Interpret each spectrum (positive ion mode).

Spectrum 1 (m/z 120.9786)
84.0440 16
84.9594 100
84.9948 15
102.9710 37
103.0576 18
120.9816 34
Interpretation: Likely inorganic or metal-containing ion. This scan alone may not settle the call. Retention 5.0 min.

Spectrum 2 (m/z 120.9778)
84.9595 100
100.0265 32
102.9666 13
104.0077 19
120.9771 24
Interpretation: Likely inorganic or metal-containing ion. This scan alone may not settle the call. Retention 5.0 min.

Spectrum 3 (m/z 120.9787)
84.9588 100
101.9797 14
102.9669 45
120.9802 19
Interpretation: Likely inorganic or metal-containing ion. This scan alone may not settle the call. Retention 5.0 min.

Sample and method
Sample origin: Homo sapiens
Acquired on: maXis
Method: C18 reverse phase, ESI positive, maXis
Clinical group: healthy
Material: facial skin swab
Extract: ethanol-water 1:1
Project: Shiseido skin samples
